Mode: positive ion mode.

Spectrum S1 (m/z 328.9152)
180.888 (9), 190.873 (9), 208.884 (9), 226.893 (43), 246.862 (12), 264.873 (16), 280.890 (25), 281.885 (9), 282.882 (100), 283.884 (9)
Likely inorganic or metal-containing ion. Confidence 0.80. It comes off at 10.4 min.

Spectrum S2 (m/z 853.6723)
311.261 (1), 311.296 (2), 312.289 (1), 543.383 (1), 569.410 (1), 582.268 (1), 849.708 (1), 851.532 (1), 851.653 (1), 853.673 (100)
Ion formula probably C48H94NaO10+. Another ion of the same compound would help confirm this. It comes off at 9.9 min.

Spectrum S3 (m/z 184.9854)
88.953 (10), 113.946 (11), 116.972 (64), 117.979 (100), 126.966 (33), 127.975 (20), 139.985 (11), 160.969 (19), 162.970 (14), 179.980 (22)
Likely inorganic or metal-containing ion. Confidence 0.65. It comes off at 10.3 min.

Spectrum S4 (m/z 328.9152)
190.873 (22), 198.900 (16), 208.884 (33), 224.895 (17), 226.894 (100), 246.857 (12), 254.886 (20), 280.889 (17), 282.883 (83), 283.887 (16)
Likely inorganic or metal-containing ion. Confidence 0.80. It comes off at 10.3 min.

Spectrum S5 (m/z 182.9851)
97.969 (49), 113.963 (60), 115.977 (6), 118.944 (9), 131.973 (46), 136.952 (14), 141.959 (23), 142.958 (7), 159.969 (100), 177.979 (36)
Likely inorganic or metal-containing ion. Confidence 0.80. It comes off at 10.3 min.

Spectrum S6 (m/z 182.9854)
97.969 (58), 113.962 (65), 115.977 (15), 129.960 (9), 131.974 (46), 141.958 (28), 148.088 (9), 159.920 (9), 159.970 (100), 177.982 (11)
Likely inorganic or metal-containing ion. Confidence 0.80. It comes off at 10.3 min.

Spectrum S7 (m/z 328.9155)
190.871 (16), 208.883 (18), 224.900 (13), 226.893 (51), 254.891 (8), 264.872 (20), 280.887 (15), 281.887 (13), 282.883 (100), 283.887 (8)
Likely inorganic or metal-containing ion. Confidence 0.80. It comes off at 10.4 min.

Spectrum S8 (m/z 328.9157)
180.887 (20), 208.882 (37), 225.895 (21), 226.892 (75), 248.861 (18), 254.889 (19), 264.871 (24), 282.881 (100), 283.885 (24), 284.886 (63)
Likely inorganic or metal-containing ion. Confidence 0.80. It comes off at 10.2 min.

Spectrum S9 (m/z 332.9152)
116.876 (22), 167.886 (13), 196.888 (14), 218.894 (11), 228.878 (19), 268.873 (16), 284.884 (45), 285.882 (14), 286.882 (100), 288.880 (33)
Likely inorganic or metal-containing ion. Confidence 0.80. It comes off at 10.2 min.

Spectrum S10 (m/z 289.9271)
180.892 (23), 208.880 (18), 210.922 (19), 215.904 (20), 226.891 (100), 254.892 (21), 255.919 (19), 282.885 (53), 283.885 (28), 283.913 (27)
Likely inorganic or metal-containing ion. Confidence 0.65. It comes off at 10.3 min.

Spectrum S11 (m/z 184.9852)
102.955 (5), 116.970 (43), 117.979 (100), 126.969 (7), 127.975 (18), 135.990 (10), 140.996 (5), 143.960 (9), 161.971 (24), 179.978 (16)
Likely inorganic or metal-containing ion. Confidence 0.80. It comes off at 10.2 min.

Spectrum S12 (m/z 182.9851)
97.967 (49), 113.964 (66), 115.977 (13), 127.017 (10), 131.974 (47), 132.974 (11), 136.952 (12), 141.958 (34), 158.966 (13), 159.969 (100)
Likely inorganic or metal-containing ion. Confidence 0.80. It comes off at 10.3 min.

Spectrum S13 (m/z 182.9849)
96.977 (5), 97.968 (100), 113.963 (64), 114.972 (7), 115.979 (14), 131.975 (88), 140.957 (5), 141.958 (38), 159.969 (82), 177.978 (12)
Likely inorganic or metal-containing ion. Confidence 0.80. It comes off at 10.3 min.

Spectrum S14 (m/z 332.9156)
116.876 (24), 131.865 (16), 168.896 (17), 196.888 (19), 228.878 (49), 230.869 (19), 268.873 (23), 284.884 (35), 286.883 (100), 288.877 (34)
Likely inorganic or metal-containing ion. Confidence 0.80. It comes off at 10.2 min.

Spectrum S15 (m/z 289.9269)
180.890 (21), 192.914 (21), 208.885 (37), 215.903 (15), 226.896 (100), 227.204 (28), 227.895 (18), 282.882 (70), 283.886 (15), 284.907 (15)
Likely inorganic or metal-containing ion. Confidence 0.65. It comes off at 10.4 min.

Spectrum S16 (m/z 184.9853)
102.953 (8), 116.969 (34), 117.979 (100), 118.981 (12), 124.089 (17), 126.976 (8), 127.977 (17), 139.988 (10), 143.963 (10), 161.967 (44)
Likely inorganic or metal-containing ion. Confidence 0.80. It comes off at 10.2 min.

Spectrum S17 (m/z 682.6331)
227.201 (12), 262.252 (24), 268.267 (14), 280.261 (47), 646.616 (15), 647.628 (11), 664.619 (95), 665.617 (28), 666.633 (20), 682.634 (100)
Likely formula C42H83NO5 ([M+H]+, ion C42H84NO5+). It comes off at 9.5 min.

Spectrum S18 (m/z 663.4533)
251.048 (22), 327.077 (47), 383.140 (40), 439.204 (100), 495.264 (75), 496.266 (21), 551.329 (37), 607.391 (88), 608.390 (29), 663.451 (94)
Likely Tris(2,4-di-tert-butylphenyl)phosphate, CC(C)(C)c1ccc(OP(=O)(Oc2ccc(C(C)(C)C)cc2C(C)(C)C)Oc2ccc(C(C)(C)C)cc2C(C)(C)C)c(C(C)(C)C)c1 (C42H63O4P, [M+H]+). It comes off at 9.6 min.

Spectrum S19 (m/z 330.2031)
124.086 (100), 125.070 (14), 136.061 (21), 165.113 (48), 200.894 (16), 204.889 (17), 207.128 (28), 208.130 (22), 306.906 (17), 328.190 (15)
Low-mass fragments fit 165.113 C8H13N4+, 136.061 C5H6N5+, 125.070 C6H9N2O+, 124.086 C6H10N3+. Formula: undetermined. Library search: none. It comes off at 10.2 min.

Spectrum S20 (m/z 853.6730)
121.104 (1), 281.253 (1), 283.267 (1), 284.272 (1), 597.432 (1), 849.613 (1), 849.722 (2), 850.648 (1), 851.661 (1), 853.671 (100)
Ion formula probably C48H94NaO10+. Another ion of the same compound would help confirm this. It comes off at 9.8 min.

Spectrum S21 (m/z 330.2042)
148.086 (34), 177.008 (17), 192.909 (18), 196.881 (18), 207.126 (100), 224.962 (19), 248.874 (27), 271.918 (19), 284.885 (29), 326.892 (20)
Formula: undetermined. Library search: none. It comes off at 10.2 min.

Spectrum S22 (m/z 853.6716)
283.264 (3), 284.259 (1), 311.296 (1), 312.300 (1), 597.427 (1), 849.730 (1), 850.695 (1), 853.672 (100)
Ion formula probably C48H94NaO10+. Another ion of the same compound would help confirm this. It comes off at 9.8 min.

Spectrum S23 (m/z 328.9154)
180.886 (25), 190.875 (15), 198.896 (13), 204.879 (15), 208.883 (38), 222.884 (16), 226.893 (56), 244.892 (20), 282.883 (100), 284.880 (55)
Likely inorganic or metal-containing ion. Confidence 0.80. It comes off at 10.2 min.

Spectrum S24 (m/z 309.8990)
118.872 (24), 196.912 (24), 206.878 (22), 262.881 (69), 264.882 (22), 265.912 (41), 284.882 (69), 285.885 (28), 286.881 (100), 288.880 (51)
Likely inorganic or metal-containing ion. Confidence 0.65. It comes off at 10.2 min.

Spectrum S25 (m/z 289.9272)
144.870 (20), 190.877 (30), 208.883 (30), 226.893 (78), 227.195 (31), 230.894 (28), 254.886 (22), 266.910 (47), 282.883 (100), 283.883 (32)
Likely inorganic or metal-containing ion. Confidence 0.65. It comes off at 10.3 min.

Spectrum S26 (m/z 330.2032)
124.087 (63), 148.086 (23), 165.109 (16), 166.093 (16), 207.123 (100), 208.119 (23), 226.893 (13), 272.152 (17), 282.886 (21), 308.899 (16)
Ion formula probably C16H24N7O+. Confidence 0.66. It comes off at 10.1 min.
Assigned peaks: m/z 124.087 C6H10N3+; m/z 148.086 C8H10N3+; m/z 207.123 C10H15N4O+; m/z 208.119 C9H14N5O+

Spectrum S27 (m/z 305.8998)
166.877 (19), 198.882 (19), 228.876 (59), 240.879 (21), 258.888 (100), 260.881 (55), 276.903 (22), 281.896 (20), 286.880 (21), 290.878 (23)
Likely inorganic or metal-containing ion. Confidence 0.65. It comes off at 10.2 min.

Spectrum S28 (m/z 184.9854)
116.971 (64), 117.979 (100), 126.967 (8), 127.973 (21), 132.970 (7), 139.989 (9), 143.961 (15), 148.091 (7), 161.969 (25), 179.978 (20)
Likely inorganic or metal-containing ion. Confidence 0.80. It comes off at 10.3 min.

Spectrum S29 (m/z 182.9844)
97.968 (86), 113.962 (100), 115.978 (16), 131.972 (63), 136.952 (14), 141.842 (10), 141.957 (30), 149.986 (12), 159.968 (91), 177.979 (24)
Likely inorganic or metal-containing ion. Confidence 0.80. It comes off at 10.4 min.

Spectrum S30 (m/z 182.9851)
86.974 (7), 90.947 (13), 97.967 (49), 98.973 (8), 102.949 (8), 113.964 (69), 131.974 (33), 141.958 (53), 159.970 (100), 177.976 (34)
Likely inorganic or metal-containing ion. Confidence 0.80. It comes off at 10.4 min.

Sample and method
Species: Homo sapiens
Acquired on: maXis
Method: maXis QTOF LC-MS
Data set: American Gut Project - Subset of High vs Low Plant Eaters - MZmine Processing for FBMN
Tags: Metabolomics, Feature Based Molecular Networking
